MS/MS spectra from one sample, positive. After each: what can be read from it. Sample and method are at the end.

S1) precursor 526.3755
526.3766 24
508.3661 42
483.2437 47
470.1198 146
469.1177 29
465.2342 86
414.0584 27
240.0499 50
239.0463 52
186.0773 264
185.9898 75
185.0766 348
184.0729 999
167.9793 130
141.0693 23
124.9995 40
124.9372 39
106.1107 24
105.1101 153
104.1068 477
Composition C26H55NO7P+; not identified further. The selected precursor is its M+2 isotope peak. RT = 22.9 min

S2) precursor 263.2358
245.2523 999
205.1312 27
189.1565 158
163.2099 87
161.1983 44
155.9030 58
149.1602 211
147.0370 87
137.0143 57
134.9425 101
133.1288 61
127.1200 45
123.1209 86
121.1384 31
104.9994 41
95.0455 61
Composition C18H31O+; not identified further. This scan alone may not settle the call. Some main peaks are unassigned, so the spectrum may be mixed. RT = 23.2 min

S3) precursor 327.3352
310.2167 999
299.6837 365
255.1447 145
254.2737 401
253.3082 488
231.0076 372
Ion formula probably C20H43N2O+. This scan alone may not settle the call. RT = 23.5 min

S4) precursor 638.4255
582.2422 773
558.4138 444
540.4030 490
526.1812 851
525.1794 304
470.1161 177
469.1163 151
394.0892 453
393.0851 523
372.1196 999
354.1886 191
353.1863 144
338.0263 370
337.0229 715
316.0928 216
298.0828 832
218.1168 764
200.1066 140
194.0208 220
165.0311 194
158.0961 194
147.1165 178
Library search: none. No formula scored well. Fragments with one fitting formula: 158.0961 C11H12N+, 147.1165 C11H15+. RT = 25.4 min

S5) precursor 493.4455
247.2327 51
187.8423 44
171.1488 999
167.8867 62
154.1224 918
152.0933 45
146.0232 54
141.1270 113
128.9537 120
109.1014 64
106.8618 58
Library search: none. Candidate ion formulas, none certain: C29H57N4O2+ (65% of fragment height). Fragments with one fitting formula: 154.1224 C9H16NO+, 141.1270 C9H17O+, 109.1014 C8H13+. RT = 25.5 min

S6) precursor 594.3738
551.2704 31
435.3460 24
341.3039 999 C21H41O3+
340.0038 55
310.3104 23
294.3149 30
203.0905 24
184.0728 57 C5H15NO4P+
172.0964 177 C8H14NO3+
167.9793 109
155.0098 36
142.0260 33
140.0702 94 C7H10NO2+
129.0542 31
124.9373 26
109.1011 33
98.0599 95 C5H8NO+
97.1009 22
95.0855 38
A weak lead: PE 24:1;O, C29H56NO9P, [M+H]+. RT = 24.9 min

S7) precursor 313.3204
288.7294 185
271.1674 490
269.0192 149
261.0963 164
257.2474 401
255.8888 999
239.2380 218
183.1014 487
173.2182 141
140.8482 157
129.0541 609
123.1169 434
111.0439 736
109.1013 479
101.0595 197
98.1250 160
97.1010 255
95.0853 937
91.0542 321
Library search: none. No formula scored well. Fragments with one fitting formula: 111.0439 C6H7O2+, 109.1013 C8H13+, 101.0595 C5H9O2+, 97.1010 C7H13+, 95.0853 C7H11+, 91.0542 C7H7+. Possible markers: 91.0542 (benzyl or tropylium). RT = 22.1 min

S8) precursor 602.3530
602.3550 999 C34H49N3NaO5+ precursor
384.1887 228 C19H27N3NaO4+
241.1557 28 C15H22NaO+
219.1738 167 C15H23O+ from *Cc1cc(C(C)(C)C)c(O)c(C(C)(C)C)c1
211.0959 21 C11H15O4+
166.0220 272 C4H5N3NaO3+
137.0594 6
[M+Na]+ of C34H49N3O5, probably Cn1c(=O)n(Cc2cc(C(C)(C)C)c(O)c(C(C)(C)C)c2)c(=O)n(Cc2cc(C(C)(C)C)c(O)c(C(C)(C)C)c2)c1=O. Class: Benzene and substituted derivatives. RT = 25.2 min.
Candidates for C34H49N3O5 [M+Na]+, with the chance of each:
Cn1c(=O)n(Cc2cc(C(C)(C)C)c(O)c(C(C)(C)C)c2)c(=O)n(Cc2cc(C(C)(C)C)c(O)c(C(C)(C)C)c2)c1=O 77%
other 23%

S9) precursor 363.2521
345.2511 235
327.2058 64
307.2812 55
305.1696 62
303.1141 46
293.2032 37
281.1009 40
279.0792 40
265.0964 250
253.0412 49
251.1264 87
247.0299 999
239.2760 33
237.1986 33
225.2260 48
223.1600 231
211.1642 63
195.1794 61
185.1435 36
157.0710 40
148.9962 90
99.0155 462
Ion formula probably C22H35O4+. This scan alone may not settle the call. Some main peaks are unassigned, so the spectrum may be mixed. RT = 26.0 min

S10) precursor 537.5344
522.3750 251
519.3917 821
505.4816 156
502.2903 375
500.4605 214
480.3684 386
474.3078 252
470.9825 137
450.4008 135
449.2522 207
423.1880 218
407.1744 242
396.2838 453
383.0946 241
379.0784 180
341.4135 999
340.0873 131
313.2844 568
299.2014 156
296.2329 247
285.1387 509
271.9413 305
Likely siloxane background ion. This scan alone may not settle the call. RT = 24.6 min

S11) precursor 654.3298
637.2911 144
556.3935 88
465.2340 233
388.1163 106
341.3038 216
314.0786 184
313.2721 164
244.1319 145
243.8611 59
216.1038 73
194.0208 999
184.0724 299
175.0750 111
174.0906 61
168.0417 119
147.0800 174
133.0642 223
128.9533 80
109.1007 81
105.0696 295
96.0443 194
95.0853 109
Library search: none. Candidate ion formulas, none certain: C33H54NO8P2+ (96% of fragment height). Fragments with one fitting formula: 109.1007 C8H13+, 105.0696 C8H9+, 96.0443 C5H6NO+, 95.0853 C7H11+. RT = 23.3 min

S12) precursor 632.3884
614.3411 55
589.3885 63
491.3855 999 C27H56O5P+
392.2805 46 C23H38NO4+
341.2824 22
Composition C32H59NO9P+; not identified further. This scan alone may not settle the call. RT = 25.0 min

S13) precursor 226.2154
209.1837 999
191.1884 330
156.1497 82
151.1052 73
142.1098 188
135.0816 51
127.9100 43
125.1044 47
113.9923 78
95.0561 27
Composition C14H28NO+; not identified further. This scan alone may not settle the call. Some main peaks are unassigned, so the spectrum may be mixed. RT = 24.1 min

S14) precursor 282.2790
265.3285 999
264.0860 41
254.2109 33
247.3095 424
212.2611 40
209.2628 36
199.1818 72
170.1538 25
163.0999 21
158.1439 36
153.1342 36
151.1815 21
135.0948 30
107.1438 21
Composition C18H36NO+; not identified further. This scan alone may not settle the call. Some main peaks are unassigned, so the spectrum may be mixed. RT = 22.2 min

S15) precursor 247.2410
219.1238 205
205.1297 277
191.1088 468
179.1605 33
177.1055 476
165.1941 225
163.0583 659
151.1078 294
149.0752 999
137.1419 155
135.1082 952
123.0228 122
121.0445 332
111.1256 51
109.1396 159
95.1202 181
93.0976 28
Composition C18H31+; not identified further. This scan alone may not settle the call. Some main peaks are unassigned, so the spectrum may be mixed. RT = 26.2 min

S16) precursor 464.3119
464.3109 208 C23H47NO6P+ precursor
446.3018 87 C23H45NO5P+ (H2O lost)
421.2708 97 C21H42O6P+ (C2H5N lost)
390.2751 49 C20H41NO4P+ (C3H6O2 lost)
341.3034 120 C21H41O3+
310.3097 569 C20H40NO+
292.2990 205 C20H38N+
267.2675 94 C18H35O+
198.0519 28
184.0735 23
180.0412 49 C5H11NO4P+
171.1373 80 C10H19O2+
155.0099 999 C3H8O5P+
137.1316 27
123.1167 40 C9H15+
111.1167 28
109.1009 73 C8H13+
98.9842 52 H4O4P+
97.1009 51 C7H13+
95.0853 70 C7H11+
Ion C23H47NO6P+, likely [M+H]+ of C23H46NO6P; structure open. Class: Glycerophospholipids. RT = 23.7 min

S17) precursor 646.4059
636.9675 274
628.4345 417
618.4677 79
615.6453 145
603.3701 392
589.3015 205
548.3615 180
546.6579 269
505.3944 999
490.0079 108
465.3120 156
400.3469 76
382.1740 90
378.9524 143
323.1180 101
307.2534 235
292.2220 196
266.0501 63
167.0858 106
Ion formula probably C33H61NO9P+. This scan alone may not settle the call. RT = 26.2 min

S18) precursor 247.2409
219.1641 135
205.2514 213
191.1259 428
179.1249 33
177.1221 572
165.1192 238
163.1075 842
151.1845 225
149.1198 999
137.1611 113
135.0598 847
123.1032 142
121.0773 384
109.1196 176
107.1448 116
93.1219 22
Composition C18H31+; not identified further. This scan alone may not settle the call. Some main peaks are unassigned, so the spectrum may be mixed. RT = 25.1 min

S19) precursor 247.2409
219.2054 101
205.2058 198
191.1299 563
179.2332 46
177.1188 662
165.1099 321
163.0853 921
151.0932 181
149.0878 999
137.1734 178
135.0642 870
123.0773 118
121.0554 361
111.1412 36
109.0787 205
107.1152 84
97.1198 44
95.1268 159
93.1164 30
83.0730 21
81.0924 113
Composition C18H31+; not identified further. This scan alone may not settle the call. Some main peaks are unassigned, so the spectrum may be mixed. RT = 24.0 min

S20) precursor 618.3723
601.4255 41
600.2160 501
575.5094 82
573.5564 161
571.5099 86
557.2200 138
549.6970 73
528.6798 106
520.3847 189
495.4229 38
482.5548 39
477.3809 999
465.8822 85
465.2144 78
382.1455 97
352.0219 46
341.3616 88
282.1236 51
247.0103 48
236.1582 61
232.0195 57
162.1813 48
Composition C31H57NO9P+; not identified further. This scan alone may not settle the call. RT = 23.6 min

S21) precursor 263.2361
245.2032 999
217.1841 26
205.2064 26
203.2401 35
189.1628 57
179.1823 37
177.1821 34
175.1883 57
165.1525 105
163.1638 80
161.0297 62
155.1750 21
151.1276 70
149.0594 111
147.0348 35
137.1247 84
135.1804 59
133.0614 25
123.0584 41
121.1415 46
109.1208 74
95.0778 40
Composition C18H31O+; not identified further. This scan alone may not settle the call. Some main peaks are unassigned, so the spectrum may be mixed. RT = 26.2 min

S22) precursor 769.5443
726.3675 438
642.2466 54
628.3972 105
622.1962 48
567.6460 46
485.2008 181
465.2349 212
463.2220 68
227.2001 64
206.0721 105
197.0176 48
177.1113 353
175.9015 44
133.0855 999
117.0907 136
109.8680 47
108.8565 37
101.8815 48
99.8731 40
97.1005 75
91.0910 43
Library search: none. No formula scored well. Fragments with one fitting formula: 117.0907 C6H13O2+, 97.1005 C7H13+. RT = 25.7 min

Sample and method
Species: Mus musculus
Mass spectrometer: LTQ Orbitrap Velos
Sample metadata: strain: C57BL/6J; treatment: West Nile virus E218A mutant; time: 4 days; extract: MPLEx chloroform/methanol, lipid phase; method: LC-MS/MS lipidomics, positive mode, C18 150 mm; material: brain cortex
Study: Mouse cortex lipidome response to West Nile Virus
